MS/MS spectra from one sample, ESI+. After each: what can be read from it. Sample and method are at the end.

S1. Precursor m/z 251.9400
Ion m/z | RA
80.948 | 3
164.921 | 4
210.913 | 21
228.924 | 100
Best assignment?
Reads as inorganic or metal-containing ion. (p = 0.80). Observed at 0.7 min.

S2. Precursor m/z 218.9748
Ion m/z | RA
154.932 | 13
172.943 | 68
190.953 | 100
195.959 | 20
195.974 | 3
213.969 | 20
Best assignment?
Reads as inorganic or metal-containing ion. (p = 0.80). Observed at 0.8 min.

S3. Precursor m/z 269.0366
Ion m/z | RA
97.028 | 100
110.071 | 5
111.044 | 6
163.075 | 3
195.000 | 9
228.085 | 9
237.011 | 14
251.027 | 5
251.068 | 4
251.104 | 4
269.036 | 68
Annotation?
Precursor loses CH4O to 237.011. Tentative formulas, best first: C16H10ClO2+ 0.15. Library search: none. Observed at 0.9 min.

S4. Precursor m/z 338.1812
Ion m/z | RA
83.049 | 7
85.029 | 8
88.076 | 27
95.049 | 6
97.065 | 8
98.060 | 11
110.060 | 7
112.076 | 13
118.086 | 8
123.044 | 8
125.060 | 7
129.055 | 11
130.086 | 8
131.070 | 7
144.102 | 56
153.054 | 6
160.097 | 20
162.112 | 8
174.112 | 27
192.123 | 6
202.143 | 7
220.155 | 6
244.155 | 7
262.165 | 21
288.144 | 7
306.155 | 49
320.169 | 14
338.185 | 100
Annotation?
Precursor loses CH4O to 306.155, C6H10O4 to 192.123. Tentative formulas, best first: C14H28NO8+ 0.90. If C14H28NO8+: fragment formulas: 306.155 C13H24NO7+, 288.144 C13H22NO6+, 262.165 C12H24NO5+, 244.155 C12H22NO4+, 220.155 C10H22NO4+, 202.143 C10H20NO3+, 192.123 C8H18NO4+, 174.112 C8H16NO3+, 162.112 C7H16NO3+, 160.097 C7H14NO3+, 153.054 C8H9O3+, 144.102 C7H14NO2+, 131.070 C6H11O3+, 130.086 C6H12NO2+, 129.055 C6H9O3+, 125.060 C7H9O2+, 123.044 C7H7O2+, 118.086 C5H12NO2+, 112.076 C6H10NO+, 110.060 C6H8NO+, 98.060 C5H8NO+, 97.065 C6H9O+, 95.049 C6H7O+, 88.076 C4H10NO+, 85.029 C4H5O2+, 83.049 C5H7O+. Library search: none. Observed at 0.9 min.

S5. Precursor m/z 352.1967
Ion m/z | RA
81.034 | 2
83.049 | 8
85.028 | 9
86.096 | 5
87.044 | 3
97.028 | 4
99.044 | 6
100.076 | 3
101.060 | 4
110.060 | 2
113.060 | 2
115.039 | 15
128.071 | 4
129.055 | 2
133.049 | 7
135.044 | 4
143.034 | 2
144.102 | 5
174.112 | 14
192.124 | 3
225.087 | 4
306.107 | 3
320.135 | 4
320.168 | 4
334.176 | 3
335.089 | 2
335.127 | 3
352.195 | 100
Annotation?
C15H30NO8+; most likely C15H29NO8 as [M+H]+. No structure assigned. This scan alone may not settle the call. (p = 0.90). Observed at 0.9 min.
Peaks:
- 81.034 C5H5O+
- 83.049 C5H7O+
- 85.028 C4H5O2+
- 86.096 C5H12N+
- 87.044 C4H7O2+
- 97.028 C5H5O2+
- 99.044 C5H7O2+
- 100.076 C5H10NO+
- 101.060 C5H9O2+
- 110.060 C6H8NO+
- 113.060 C6H9O2+
- 115.039 C5H7O3+
- 128.071 C6H10NO2+
- 129.055 C6H9O3+
- 133.049 C5H9O4+
- 135.044 C8H7O2+
- 143.034 C6H7O4+
- 144.102 C7H14NO2+
- 174.112 C8H16NO3+
- 192.124 C8H18NO4+
- 352.195 C15H30NO8+ precursor

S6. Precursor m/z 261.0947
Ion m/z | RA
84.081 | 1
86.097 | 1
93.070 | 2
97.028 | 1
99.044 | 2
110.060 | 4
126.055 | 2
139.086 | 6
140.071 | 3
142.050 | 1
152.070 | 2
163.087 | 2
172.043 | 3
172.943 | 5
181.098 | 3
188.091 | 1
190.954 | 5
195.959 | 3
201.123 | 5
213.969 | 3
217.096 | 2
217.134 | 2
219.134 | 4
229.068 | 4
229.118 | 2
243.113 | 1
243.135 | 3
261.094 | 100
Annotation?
Precursor loses CH4O to 229.068. Fragments with one fitting formula: 152.070 C8H10NO2+, 142.050 C6H8NO3+, 140.071 C7H10NO2+, 139.086 C7H11N2O+, 126.055 C6H8NO2+, 110.060 C6H8NO+, 99.044 C5H7O2+, 97.028 C5H5O2+, 93.070 C7H9+, 86.097 C5H12N+, 84.081 C5H10N+. Commonly read as 86.097 (leucine or isoleucine immonium), 84.081 (lysine or pipecolate immonium), though other structures fit. No formula scored well. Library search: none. Observed at 1.0 min.

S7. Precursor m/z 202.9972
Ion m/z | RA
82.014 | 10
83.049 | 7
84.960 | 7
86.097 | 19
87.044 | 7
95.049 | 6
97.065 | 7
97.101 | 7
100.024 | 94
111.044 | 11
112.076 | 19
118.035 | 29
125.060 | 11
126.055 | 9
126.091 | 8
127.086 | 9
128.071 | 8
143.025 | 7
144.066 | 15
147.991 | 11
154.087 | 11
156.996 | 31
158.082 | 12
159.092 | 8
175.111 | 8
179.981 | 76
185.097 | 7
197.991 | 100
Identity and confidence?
No formula scored well. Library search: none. Observed at 1.0 min.

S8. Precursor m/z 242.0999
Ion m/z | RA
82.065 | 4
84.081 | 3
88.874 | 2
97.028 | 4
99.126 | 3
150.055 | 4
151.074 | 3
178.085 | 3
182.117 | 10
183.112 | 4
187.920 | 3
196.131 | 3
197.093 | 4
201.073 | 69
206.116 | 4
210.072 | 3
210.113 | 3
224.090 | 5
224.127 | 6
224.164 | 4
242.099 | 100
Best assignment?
Tentative composition C9H17NNaO5+. This scan alone may not settle the call. (p = 0.75). Observed at 1.0 min.
Peaks:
- 82.065 C5H8N+
- 84.081 C5H10N+
- 97.028 C5H5O2+
- 150.055 C8H8NO2+ loss of CH9NaO3
- 151.074 C9H11O2+ loss of H6NNaO3
- 201.073 C7H14NaO5+ loss of C2H3N
- 224.090 C9H15NNaO4+ loss of H2O
- 242.099 C9H17NNaO5+ precursor

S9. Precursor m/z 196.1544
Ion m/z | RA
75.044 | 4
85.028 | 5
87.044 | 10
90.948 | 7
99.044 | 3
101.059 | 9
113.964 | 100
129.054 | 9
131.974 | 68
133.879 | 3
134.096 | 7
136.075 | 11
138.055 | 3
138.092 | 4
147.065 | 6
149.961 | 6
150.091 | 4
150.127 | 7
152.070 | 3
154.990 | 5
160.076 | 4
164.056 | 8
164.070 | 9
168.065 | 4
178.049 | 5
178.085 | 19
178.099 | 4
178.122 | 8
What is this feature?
Reads as inorganic or metal-containing ion. This scan alone may not settle the call. (p = 0.78). Observed at 1.0 min.

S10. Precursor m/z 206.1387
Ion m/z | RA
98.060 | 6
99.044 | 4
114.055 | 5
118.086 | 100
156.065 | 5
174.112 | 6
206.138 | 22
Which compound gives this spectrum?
C9H20NO4+; most likely C9H19NO4 as [M+H]+. No structure assigned. (p = 0.77). Observed at 1.0 min.
Peaks:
- 98.060 C5H8NO+
- 99.044 C5H7O2+
- 118.086 C5H12NO2+ loss of C4H8O2
- 174.112 C8H16NO3+ loss of CH4O
- 206.138 C9H20NO4+ precursor

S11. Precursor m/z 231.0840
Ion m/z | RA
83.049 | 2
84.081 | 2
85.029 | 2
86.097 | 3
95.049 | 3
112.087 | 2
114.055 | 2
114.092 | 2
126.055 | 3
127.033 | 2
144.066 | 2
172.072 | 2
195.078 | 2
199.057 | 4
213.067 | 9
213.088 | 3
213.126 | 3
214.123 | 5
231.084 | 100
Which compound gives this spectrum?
Precursor loses CH4O to 199.057. Fragments with one fitting formula: 126.055 C6H8NO2+, 114.055 C5H8NO2+, 112.087 C5H10N3+, 95.049 C6H7O+, 84.081 C5H10N+. Commonly read as 84.081 (lysine or pipecolate immonium), though other structures fit. No formula scored well. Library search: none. Observed at 1.0 min.

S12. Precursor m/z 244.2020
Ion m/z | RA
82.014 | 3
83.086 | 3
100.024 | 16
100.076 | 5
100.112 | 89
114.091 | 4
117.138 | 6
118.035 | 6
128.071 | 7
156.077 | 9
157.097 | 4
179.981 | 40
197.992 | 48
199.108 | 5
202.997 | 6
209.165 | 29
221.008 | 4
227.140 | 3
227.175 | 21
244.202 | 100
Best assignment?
C12H26N3O2+; most likely C12H25N3O2 as [M+H]+. No structure assigned. (p = 0.85). Observed at 1.1 min.
Structure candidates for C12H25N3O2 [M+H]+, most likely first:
- N'-(6-aminohexyl)hexanediamide, NCCCCCCNC(=O)CCCCC(N)=O (0.27)
- none of these (0.73)
Peaks:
- 100.076 C5H10NO+
- 100.112 C6H14N+
- 114.091 C6H12NO+
- 117.138 C6H17N2+
- 128.071 C6H10NO2+
- 157.097 C7H13N2O2+ loss of C5H13N
- 209.165 C12H21N2O+ loss of H2O + NH3
- 227.175 C12H23N2O2+ loss of NH3
- 244.202 C12H26N3O2+ precursor

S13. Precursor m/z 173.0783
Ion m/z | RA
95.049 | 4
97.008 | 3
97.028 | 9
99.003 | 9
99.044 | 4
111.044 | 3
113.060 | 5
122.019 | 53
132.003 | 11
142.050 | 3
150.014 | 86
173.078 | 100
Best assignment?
Tentative composition C6H14NaO4+. Much of the strong signal is not assigned to this ion. Observed at 1.1 min.

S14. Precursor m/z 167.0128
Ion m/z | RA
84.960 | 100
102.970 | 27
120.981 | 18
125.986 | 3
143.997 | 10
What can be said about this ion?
Reads as inorganic or metal-containing ion. (p = 0.80). Observed at 1.2 min.

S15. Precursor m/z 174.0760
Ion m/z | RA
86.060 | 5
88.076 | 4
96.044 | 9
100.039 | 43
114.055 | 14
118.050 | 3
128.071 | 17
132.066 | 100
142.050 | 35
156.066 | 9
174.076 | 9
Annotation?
C7H12NO4+; most likely C7H11NO4 as [M+H]+. No structure assigned. (p = 0.90). Observed at 1.4 min.
Peaks:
- 86.060 C4H8NO+ loss of C3H4O3
- 96.044 C5H6NO+ loss of C2H6O3
- 100.039 C4H6NO2+ loss of C3H6O2
- 114.055 C5H8NO2+ loss of C2H4O2
- 128.071 C6H10NO2+ loss of CH2O2
- 132.066 C5H10NO3+ loss of C2H2O
- 142.050 C6H8NO3+ loss of CH4O
- 156.066 C7H10NO3+ loss of H2O
- 174.076 C7H12NO4+ precursor

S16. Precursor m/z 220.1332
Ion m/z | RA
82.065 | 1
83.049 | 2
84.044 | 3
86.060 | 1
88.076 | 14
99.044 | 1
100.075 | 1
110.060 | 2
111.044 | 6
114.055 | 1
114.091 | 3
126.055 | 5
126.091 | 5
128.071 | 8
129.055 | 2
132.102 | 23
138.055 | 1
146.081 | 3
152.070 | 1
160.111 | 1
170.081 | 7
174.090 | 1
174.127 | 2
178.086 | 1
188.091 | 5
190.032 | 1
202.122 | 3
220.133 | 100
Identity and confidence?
C13H18NO2+; most likely C13H17NO2 as [M+H]+. No structure assigned. (p = 0.77). Observed at 1.5 min.
Peaks:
- 82.065 C5H8N+
- 83.049 C5H7O+
- 84.044 C4H6NO+
- 86.060 C4H8NO+
- 88.076 C4H10NO+
- 99.044 C5H7O2+
- 100.075 C5H10NO+
- 110.060 C6H8NO+
- 111.044 C6H7O2+
- 114.091 C6H12NO+
- 126.055 C6H8NO2+ loss of C7H10
- 126.091 C7H12NO+ loss of C6H6O
- 128.071 C6H10NO2+ loss of C7H8
- 132.102 C6H14NO2+ loss of C7H4
- 138.055 C7H8NO2+ loss of C6H10
- 152.070 C8H10NO2+ loss of C5H8
- 160.111 C11H14N+ loss of C2H4O2
- 174.090 C11H12NO+ loss of C2H6O
- 174.127 C12H16N+ loss of CH2O2
- 202.122 C13H16NO+ loss of H2O
- 220.133 C13H18NO2+ precursor

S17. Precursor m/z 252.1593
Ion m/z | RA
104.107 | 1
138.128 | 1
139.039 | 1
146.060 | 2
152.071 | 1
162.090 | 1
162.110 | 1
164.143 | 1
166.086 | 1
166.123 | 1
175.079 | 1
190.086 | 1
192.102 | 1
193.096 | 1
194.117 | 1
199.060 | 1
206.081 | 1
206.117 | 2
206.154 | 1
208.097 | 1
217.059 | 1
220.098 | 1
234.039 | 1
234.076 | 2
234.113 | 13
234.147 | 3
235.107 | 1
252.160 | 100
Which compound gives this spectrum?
Tentative composition C14H22NO3+. Observed at 1.6 min.

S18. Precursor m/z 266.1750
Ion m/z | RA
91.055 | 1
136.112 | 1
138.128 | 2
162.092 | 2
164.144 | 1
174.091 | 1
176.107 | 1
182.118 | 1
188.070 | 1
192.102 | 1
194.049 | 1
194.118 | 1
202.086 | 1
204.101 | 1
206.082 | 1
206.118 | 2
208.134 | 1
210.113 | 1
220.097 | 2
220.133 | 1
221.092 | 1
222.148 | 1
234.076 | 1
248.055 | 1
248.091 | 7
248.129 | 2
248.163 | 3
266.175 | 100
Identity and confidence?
The ion is C15H24NO3+. This scan alone may not settle the call. Observed at 1.6 min.

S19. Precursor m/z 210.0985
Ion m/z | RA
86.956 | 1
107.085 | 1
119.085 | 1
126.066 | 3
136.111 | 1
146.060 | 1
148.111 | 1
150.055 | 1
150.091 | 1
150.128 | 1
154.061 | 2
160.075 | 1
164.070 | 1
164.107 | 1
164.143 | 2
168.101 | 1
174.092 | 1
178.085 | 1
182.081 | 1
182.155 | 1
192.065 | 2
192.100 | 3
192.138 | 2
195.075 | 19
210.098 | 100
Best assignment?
C8H12N5O2+; most likely C8H11N5O2 as [M+H]+. No structure assigned. This scan alone may not settle the call. (p = 0.90). Observed at 1.8 min.
Peaks:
- 126.066 C5H8N3O+ loss of C3H4N2O
- 154.061 C6H8N3O2+ loss of C2H4N2
- 195.075 C7H9N5O2+•
- 210.098 C8H12N5O2+ precursor

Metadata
Source given for the study: environmental samples
Mass spectrometer: Q Exactive
Preparation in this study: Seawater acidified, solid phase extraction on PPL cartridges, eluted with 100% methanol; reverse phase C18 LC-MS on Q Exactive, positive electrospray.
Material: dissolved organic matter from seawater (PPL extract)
Extract: solid phase extraction (PPL), methanol
Method: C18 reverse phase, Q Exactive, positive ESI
Project: Lab ETNP 2017 and 2018
